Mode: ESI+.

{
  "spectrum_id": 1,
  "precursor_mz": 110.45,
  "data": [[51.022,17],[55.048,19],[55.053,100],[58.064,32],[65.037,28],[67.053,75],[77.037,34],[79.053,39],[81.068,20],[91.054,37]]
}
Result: No annotation. tR 1166 s.

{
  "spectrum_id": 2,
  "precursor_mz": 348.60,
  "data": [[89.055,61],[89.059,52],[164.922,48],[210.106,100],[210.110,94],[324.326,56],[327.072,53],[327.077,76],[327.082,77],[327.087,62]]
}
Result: Small ions: 89.059 C4H9O2+. tR 1163 s.

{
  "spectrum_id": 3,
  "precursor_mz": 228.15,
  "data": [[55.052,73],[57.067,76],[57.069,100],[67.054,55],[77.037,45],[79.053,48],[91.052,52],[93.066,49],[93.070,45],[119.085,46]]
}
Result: Small ions: 93.070 C7H9+, 67.054 C5H7+. tR 1163 s.

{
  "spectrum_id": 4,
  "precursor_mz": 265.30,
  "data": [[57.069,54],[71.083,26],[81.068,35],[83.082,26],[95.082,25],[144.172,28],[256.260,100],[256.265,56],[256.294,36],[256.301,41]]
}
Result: Unassigned. tR 1163 s.

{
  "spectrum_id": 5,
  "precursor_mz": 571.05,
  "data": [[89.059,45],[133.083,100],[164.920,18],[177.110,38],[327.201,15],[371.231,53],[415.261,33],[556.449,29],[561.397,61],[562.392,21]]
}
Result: Small ions: 89.059 C4H9O2+. tR 1166 s.

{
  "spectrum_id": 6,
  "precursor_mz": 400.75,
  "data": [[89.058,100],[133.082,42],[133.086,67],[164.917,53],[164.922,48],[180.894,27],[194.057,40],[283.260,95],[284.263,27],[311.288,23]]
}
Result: Small ions: 133.086 C6H13O3+. tR 1163 s.

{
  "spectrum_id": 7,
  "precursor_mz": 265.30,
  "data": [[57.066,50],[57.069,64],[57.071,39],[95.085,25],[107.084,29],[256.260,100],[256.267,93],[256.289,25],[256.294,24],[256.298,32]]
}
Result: No confident match or formula. tR 1160 s.

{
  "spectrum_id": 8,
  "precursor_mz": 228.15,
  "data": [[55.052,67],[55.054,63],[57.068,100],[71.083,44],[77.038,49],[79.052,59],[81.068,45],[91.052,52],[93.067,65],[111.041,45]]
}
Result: Small ions: 55.054 C4H7+. tR 1162 s.

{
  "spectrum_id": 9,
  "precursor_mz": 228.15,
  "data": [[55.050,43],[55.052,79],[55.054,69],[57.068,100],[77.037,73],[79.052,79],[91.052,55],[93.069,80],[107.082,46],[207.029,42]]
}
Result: Small ions: 55.054 C4H7+. tR 1161 s.

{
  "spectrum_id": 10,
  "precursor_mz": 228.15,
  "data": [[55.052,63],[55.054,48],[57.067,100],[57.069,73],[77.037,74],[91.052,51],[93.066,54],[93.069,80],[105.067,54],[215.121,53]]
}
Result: Small ions: 55.054 C4H7+. tR 1162 s.

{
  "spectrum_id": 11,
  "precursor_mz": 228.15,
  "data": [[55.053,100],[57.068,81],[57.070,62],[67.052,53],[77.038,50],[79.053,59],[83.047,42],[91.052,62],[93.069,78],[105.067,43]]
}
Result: Small ions: 57.070 C4H9+. tR 1160 s.

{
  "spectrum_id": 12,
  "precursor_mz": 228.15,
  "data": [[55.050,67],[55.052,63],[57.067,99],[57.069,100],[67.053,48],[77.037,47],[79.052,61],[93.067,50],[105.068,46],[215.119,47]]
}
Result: Unknown. tR 1165 s.

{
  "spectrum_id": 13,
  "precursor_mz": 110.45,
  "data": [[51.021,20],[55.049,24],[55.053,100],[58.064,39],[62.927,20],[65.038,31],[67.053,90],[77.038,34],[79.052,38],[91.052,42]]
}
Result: No annotation. tR 1162 s.

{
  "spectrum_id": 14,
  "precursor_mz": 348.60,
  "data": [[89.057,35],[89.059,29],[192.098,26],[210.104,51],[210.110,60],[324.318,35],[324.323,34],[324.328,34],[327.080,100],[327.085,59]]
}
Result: Small ions: 89.059 C4H9O2+. tR 1164 s.

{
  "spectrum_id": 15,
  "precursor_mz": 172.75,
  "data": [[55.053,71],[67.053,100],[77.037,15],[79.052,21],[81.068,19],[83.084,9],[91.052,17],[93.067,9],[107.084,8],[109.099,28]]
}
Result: Unassigned. tR 1160 s.

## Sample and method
Source given for the study: Water
Run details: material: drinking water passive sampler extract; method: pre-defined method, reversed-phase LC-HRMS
